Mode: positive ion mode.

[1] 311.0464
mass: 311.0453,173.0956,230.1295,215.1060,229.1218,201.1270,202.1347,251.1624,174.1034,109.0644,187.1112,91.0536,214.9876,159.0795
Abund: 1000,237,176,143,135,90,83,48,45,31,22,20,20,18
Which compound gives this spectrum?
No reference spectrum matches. No confident formula. Fragments with one fitting formula: 109.0644 C7H9O+, 91.0536 C7H7+. Retention 505 s.

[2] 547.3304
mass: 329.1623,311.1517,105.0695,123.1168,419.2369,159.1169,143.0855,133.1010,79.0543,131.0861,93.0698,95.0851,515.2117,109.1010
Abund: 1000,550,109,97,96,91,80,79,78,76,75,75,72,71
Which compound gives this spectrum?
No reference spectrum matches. No confident formula. Fragments with one fitting formula: 133.1010 C10H13+, 109.1010 C8H13+, 105.0695 C8H9+, 95.0851 C7H11+, 93.0698 C7H9+, 79.0543 C6H7+. Retention 512 s.

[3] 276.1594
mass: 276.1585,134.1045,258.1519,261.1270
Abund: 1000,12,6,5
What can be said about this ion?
Ion formula probably C16H22NO3+. Another ion of the same compound would help confirm this. Retention 516 s.

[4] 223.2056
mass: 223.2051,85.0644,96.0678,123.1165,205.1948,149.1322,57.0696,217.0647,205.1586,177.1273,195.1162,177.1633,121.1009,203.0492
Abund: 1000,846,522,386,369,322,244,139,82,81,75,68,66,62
assignment: C15H27O+ (precursor),C5H9O+,-,C9H15+,C15H25+ loss of H2O,C11H17+ loss of C4H10O,C4H9+,-,-,-,-,C13H21+ loss of C2H6O,C9H13+,-
Identity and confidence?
Likely formula C15H26O ([M+H]+, ion C15H27O+). (p = 0.77). Retention 519 s.

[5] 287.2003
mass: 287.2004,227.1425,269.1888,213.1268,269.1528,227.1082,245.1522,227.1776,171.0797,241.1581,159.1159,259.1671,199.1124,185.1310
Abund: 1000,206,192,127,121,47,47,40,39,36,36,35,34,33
assignment: C19H27O2+ (precursor),C16H19O+ loss of C3H8O,C19H25O+ loss of H2O,C15H17O+ loss of C4H10O,-,-,C16H21O2+ loss of C3H6,C17H23+ loss of C2H4O2,C12H11O+,C17H21O+ loss of C2H6O,C12H15+,-,-,C14H17+
Identity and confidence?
Likely formula C19H26O2 ([M+H]+, ion C19H27O2+). This scan alone may not settle the call. (p = 0.83). Retention 532 s.
Candidates for C19H26O2 [M+H]+, with the chance of each: 19-Nor-4-hydroxyabieta-8,11,13-trien-7-one, CC(C)c1ccc2c(c1)C(=O)CC1C(C)(O)CCCC21C, p=0.14 | none of these, p=0.86

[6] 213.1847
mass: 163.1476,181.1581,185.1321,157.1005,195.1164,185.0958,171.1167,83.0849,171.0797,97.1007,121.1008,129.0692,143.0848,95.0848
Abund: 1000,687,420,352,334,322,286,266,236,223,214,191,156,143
assignment: C12H19+ loss of CH6O2,C12H21O+ loss of CH4O,-,-,-,-,-,C6H11+,-,C7H13+,-,-,-,C7H11+
Identity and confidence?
Tentatively the lipid FA 12:1 methyl ester (C13H24O2, [M+H]+). (p = 0.57). Retention 540 s.

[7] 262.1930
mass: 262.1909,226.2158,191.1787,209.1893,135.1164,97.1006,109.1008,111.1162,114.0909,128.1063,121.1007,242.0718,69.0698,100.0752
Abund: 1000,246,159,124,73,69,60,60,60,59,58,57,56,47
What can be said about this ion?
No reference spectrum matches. No confident formula. Losses from the precursor: HCl to 226.2158. Fragments with one fitting formula: 128.1063 C7H14NO+, 114.0909 C6H12NO+, 111.1162 C8H15+, 109.1008 C8H13+, 100.0752 C5H10NO+, 97.1006 C7H13+, 69.0698 C5H9+. Retention 568 s.

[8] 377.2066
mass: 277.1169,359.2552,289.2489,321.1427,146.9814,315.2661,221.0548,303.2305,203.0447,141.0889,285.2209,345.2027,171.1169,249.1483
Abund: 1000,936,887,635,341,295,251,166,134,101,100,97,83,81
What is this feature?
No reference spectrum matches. No confident formula. Losses from the precursor: C4H8 to 321.1427. Retention 569 s.

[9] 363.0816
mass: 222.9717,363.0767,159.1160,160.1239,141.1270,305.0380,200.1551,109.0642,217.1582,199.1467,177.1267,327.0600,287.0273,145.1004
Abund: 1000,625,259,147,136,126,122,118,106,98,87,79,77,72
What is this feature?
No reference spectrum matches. No confident formula. Fragments with one fitting formula: 159.1160 C12H15+, 145.1004 C11H13+, 141.1270 C9H17O+, 109.0642 C7H9O+. Retention 579 s.

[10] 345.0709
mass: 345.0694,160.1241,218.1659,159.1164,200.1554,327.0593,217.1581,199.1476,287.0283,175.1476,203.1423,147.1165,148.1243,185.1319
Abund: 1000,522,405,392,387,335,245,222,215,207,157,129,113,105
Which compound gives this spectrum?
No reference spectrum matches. No confident formula. Losses from the precursor: H2O to 327.0593. Retention 581 s.

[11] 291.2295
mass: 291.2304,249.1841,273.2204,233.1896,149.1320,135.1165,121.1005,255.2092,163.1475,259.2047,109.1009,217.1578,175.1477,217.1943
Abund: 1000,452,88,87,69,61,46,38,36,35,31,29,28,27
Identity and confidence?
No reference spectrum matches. No confident formula. Fragments with one fitting formula: 163.1475 C12H19+, 149.1320 C11H17+, 121.1005 C9H13+, 109.1009 C8H13+. Retention 581 s.

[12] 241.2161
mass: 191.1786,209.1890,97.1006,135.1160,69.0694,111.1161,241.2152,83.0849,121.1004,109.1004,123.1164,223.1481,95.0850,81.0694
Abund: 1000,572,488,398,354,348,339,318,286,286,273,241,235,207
assignment: C14H23+ loss of CH6O2,C14H25O+ loss of CH4O,C7H13+,-,C5H9+,C8H15+,C15H29O2+ (precursor),C6H11+,C9H13+,C8H13+,C9H15+,-,C7H11+,C6H9+
Identity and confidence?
Likely formula C15H28O2 ([M+H]+, ion C15H29O2+). Class: Fatty Acyls. (p = 0.73). Retention 587 s.

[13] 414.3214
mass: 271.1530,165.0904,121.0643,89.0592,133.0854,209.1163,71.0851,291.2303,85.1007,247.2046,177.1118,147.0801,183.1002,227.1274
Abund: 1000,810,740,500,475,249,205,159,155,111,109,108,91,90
assignment: C14H23O5+,C10H13O2+,C8H9O+,-,-,C12H17O3+,C5H11+,-,C6H13+,-,-,C10H11O+,C10H15O3+,C12H19O4+
Identity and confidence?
Likely formula C23H40O5 ([M+NH4]+, ion C23H44NO5+). (p = 0.98). Retention 597 s.
Candidates for C23H40O5 [M+NH4]+, with the chance of each: CCCCCCC(C)(C)c1ccc(OCCOCCOCCOCCO)cc1, p=0.30 | none of these, p=0.70

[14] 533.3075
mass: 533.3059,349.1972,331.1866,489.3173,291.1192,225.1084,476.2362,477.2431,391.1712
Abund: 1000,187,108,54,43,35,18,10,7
assignment: C28H46NaO8+ (precursor),C18H30NaO5+,C18H28NaO4+,C27H46NaO6+ loss of CO2,C14H20NaO5+,C10H18NaO4+,-,C24H38NaO8+ loss of C4H8,-
Which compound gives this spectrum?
Likely formula C28H46O8 ([M+Na]+, ion C28H46NaO8+). (p = 0.86). Retention 600 s.

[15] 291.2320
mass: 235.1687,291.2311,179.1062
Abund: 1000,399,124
assignment: C15H23O2+ loss of C4H8,C19H31O2+ (precursor),C11H15O2+
Best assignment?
Likely formula C19H30O2 ([M+H]+, ion C19H31O2+). (p = 0.80). Retention 635 s.

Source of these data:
Source given for the study: environmental samples
Mass spectrometer: LTQ Orbitrap Elite
Preparation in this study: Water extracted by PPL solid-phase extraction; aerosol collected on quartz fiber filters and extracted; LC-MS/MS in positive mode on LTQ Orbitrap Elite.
This injection: latitude and longitude as deposited: 32.87 N, 117.26 W; method: LC-MS/MS positive mode, LTQ Orbitrap Elite; setting: pier ocean water; extract: PPL solid-phase extraction; material: seawater or river water
Dataset: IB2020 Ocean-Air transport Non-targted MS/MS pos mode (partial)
